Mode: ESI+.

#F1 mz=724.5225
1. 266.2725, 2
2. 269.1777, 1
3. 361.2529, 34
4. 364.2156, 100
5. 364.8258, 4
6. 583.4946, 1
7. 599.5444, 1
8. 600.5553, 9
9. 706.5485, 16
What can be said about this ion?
Composition C41H75NO7P+; not identified further. Likely class: Glycerophospholipids. A better scan would help confirm this. Retention 54.3 min.

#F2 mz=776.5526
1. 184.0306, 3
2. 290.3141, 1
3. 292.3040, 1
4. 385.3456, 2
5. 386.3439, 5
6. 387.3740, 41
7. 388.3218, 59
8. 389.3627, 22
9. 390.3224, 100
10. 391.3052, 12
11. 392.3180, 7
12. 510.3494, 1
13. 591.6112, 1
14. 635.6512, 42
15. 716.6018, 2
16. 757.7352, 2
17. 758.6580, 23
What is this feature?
Composition C45H79NO7P+; not identified further. Likely class: Glycerophospholipids. A better scan would help confirm this. Retention 53.1 min.
Assigned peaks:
m/z 389.3627 C26H47NO+•

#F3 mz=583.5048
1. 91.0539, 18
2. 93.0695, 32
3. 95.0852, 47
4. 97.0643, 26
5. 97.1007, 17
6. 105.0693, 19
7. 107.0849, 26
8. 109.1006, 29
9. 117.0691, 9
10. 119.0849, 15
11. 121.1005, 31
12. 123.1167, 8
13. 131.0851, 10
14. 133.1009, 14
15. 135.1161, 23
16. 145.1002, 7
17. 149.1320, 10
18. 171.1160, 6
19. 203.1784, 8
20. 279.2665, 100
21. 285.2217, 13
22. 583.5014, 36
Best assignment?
Ion formula probably C39H67O3+. Retention 52.4 min.
Assigned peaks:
m/z 583.5014 C39H67O3+ (precursor)
m/z 279.2665 C19H35O+
m/z 203.1784 C15H23+
m/z 171.1160 C13H15+
m/z 149.1320 C11H17+
m/z 145.1002 C11H13+
m/z 135.1161 C10H15+
m/z 133.1009 C10H13+
m/z 131.0851 C10H11+
m/z 123.1167 C9H15+
m/z 121.1005 C9H13+
m/z 119.0849 C9H11+
m/z 117.0691 C9H9+
m/z 109.1006 C8H13+
m/z 107.0849 C8H11+
m/z 105.0693 C8H9+
m/z 97.1007 C7H13+
m/z 97.0643 C6H9O+
m/z 95.0852 C7H11+
m/z 93.0695 C7H9+
m/z 91.0539 C7H7+

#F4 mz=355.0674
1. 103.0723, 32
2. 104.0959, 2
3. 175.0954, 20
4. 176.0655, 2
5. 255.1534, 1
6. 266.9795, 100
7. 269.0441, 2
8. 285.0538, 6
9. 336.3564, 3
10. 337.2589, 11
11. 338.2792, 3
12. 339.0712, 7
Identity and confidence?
Likely siloxane background ion. A better scan would help confirm this. Retention 47.2 min.

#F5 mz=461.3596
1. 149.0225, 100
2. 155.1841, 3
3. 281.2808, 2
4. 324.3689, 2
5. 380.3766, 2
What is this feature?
Ion formula probably C29H49O4+. Likely class: Benzene and substituted derivatives. Retention 50.7 min.
Assigned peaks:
m/z 149.0225 C8H5O3+

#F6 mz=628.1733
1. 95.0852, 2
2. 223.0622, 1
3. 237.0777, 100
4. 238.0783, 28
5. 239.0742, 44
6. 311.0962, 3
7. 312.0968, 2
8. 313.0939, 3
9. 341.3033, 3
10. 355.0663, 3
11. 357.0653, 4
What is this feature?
Candidate ion formulas, none certain: C29H30N3O13+ (score 0.09, explains 95%). Retention 50.3 min.

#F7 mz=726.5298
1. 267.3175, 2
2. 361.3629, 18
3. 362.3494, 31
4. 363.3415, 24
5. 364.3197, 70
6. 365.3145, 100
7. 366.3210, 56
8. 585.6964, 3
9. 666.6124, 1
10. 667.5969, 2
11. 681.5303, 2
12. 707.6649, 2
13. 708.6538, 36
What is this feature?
Ion formula probably C41H75NO7P+. What was isolated is the M+2 isotope of that ion. Retention 52.3 min.

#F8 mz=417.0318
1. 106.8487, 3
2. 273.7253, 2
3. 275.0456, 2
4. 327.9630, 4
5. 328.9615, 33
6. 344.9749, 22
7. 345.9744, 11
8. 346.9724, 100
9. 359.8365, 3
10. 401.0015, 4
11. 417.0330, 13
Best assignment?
Likely inorganic or metal-containing ion. Retention 52.1 min.

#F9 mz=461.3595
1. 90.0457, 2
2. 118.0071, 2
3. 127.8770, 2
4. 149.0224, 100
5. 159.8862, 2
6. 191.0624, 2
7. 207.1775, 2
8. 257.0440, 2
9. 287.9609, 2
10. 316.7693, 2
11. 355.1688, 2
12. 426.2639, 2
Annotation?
Ion formula probably C29H49O4+. Retention 52.8 min.
Structure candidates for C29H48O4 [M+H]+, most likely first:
1-O-decyl 2-O-undecyl benzene-1,2-dicarboxylate, CCCCCCCCCCCOC(=O)c1ccccc1C(=O)OCCCCCCCCCC: 13%
1-O-decyl 2-O-(9-methyldecyl) benzene-1,2-dicarboxylate, CCCCCCCCCCOC(=O)c1ccccc1C(=O)OCCCCCCCCC(C)C: 6%
1-O-hexadecyl 2-O-(3-methylbutyl) benzene-1,2-dicarboxylate, CCCCCCCCCCCCCCCCOC(=O)c1ccccc1C(=O)OCCC(C)C: 4%
CCCCCCCCCCCCCCOC(=O)c1ccccc1C(=O)OC(C)CCC(C)C: 4%
2-O-(8-methylnonyl) 1-O-undecyl benzene-1,2-dicarboxylate, CCCCCCCCCCCOC(=O)c1ccccc1C(=O)OCCCCCCCC(C)C: 4%
none of these: 69%
Assigned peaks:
m/z 149.0224 C8H5O3+

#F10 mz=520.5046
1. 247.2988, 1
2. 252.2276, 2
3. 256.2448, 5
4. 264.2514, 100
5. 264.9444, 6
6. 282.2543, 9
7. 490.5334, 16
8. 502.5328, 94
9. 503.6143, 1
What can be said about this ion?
Composition C34H66NO2+; not identified further. A better scan would help confirm this. Some main peaks are unassigned, so the spectrum may be mixed. Retention 53.1 min.

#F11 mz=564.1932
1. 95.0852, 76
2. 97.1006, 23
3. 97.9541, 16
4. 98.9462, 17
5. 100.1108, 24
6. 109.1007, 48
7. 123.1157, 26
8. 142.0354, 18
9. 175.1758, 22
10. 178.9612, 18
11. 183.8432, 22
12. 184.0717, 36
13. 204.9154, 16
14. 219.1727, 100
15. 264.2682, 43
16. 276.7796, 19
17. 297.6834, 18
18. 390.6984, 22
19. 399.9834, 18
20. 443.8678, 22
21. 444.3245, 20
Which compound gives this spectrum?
Fragments with one fitting formula: 123.1157 C9H15+, 109.1007 C8H13+, 97.1006 C7H13+, 95.0852 C7H11+. Retention 52.0 min.

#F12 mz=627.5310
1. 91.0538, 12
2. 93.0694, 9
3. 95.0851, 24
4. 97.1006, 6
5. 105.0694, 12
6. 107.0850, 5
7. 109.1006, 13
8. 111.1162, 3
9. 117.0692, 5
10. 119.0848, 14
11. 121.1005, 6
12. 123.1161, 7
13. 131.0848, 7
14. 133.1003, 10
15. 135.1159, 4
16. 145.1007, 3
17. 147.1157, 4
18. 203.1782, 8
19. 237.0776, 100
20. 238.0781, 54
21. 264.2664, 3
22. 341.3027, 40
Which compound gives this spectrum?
Ion formula probably C41H71O4+. Retention 47.7 min.

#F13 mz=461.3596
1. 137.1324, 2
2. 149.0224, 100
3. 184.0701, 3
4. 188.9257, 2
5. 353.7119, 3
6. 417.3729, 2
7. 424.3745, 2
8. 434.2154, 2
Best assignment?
Ion formula probably C29H49O4+. Likely class: Benzene and substituted derivatives. Retention 47.4 min.
Structure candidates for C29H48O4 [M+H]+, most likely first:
1-O-decyl 2-O-undecyl benzene-1,2-dicarboxylate, CCCCCCCCCCCOC(=O)c1ccccc1C(=O)OCCCCCCCCCC: 20%
1-O-decyl 2-O-(9-methyldecyl) benzene-1,2-dicarboxylate, CCCCCCCCCCOC(=O)c1ccccc1C(=O)OCCCCCCCCC(C)C: 7%
CCCCCCCCCCCCCCOC(=O)c1ccccc1C(=O)OC(C)CCC(C)C: 4%
2-O-(8-methylnonyl) 1-O-undecyl benzene-1,2-dicarboxylate, CCCCCCCCCCCOC(=O)c1ccccc1C(=O)OCCCCCCCC(C)C: 4%
1-O-butyl 2-O-heptadecyl benzene-1,2-dicarboxylate, CCCCCCCCCCCCCCCCCOC(=O)c1ccccc1C(=O)OCCCC: 3%
none of these: 62%
Assigned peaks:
m/z 149.0224 C8H5O3+

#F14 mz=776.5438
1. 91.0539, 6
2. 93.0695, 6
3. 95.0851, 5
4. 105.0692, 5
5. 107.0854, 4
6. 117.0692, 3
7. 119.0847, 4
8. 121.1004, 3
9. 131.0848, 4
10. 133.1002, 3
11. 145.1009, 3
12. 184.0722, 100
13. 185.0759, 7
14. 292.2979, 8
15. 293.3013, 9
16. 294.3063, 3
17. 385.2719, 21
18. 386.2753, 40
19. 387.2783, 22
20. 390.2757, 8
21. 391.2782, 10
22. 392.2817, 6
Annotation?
Fragments with one fitting formula: 105.0692 C8H9+, 95.0851 C7H11+, 93.0695 C7H9+, 91.0539 C7H7+. Retention 51.9 min.

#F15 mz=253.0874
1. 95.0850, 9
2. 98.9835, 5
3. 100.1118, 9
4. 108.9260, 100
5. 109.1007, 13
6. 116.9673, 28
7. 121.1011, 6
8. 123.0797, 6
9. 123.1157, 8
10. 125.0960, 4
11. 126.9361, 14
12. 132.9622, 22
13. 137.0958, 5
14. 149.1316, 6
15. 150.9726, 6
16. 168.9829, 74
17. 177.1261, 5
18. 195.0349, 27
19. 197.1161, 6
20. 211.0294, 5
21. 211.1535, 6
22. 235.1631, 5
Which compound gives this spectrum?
Fragments with one fitting formula: 149.1316 C11H17+, 137.0958 C9H13O+, 123.1157 C9H15+, 123.0797 C8H11O+, 121.1011 C9H13+, 109.1007 C8H13+, 95.0850 C7H11+. Retention 48.0 min.

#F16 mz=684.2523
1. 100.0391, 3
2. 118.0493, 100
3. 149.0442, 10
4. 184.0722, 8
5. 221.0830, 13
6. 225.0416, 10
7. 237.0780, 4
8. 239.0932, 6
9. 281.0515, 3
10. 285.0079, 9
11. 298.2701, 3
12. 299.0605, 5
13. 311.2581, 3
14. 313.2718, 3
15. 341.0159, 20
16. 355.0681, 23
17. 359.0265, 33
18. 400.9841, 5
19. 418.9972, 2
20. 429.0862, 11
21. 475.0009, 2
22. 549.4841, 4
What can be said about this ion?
Likely siloxane background ion. Retention 49.4 min.

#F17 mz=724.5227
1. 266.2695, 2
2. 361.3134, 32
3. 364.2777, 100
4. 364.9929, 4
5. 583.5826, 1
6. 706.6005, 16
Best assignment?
Composition C41H75NO7P+; not identified further. A better scan would help confirm this. Retention 53.2 min.

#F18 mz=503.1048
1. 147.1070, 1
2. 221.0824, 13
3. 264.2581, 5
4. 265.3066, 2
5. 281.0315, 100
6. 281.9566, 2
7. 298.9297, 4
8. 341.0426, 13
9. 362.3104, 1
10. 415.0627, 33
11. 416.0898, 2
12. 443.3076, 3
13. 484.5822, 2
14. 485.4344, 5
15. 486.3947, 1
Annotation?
Likely siloxane background ion. A better scan would help confirm this. Retention 50.6 min.

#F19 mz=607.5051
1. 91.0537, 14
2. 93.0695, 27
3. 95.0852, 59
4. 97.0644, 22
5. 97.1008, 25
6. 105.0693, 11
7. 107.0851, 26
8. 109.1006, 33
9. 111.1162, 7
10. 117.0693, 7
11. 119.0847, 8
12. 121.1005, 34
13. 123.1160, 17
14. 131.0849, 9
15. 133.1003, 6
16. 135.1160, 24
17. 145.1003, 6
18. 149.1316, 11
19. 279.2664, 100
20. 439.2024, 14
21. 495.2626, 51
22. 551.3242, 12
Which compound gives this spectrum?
Ion formula probably C41H67O3+. Retention 51.5 min.
Assigned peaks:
m/z 279.2664 C19H35O+
m/z 149.1316 C11H17+
m/z 145.1003 C11H13+
m/z 135.1160 C10H15+
m/z 133.1003 C10H13+
m/z 131.0849 C10H11+
m/z 123.1160 C9H15+
m/z 121.1005 C9H13+
m/z 119.0847 C9H11+
m/z 117.0693 C9H9+
m/z 111.1162 C8H15+
m/z 109.1006 C8H13+
m/z 107.0851 C8H11+
m/z 105.0693 C8H9+
m/z 97.1008 C7H13+
m/z 97.0644 C6H9O+
m/z 95.0852 C7H11+
m/z 93.0695 C7H9+
m/z 91.0537 C7H7+

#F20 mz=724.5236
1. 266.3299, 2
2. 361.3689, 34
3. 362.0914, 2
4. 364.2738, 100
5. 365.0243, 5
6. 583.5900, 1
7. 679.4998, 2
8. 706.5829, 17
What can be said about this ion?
Composition C41H75NO7P+; not identified further. Likely class: Glycerophospholipids. A better scan would help confirm this. Retention 52.2 min.

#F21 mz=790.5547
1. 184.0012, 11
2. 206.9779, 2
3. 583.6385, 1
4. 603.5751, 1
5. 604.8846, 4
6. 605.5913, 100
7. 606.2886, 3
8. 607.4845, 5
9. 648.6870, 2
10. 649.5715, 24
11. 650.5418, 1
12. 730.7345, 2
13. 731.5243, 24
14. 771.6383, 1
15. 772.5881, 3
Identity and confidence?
Composition C42H81NO10P+; not identified further. A better scan would help confirm this. Retention 47.0 min.

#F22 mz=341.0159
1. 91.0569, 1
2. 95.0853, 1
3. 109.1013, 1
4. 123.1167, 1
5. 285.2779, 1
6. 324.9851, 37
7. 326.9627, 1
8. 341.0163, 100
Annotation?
Candidate ion formulas, none certain: C14H14ClN2O2S2+ (score 0.44, explains 76%). Retention 52.1 min.

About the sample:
Organism or sample type: Mus musculus
Acquired on: LTQ Orbitrap Velos Pro
Study design: Lipidomics of mouse lung after infection with wild-type or mutant H7N9 influenza virus, compared with mock inoculation. Lungs were collected at 1, 2, 4 and 7 days after infection with about 5 biological replicates per group.
Material: lung
Time: 1 days
Method: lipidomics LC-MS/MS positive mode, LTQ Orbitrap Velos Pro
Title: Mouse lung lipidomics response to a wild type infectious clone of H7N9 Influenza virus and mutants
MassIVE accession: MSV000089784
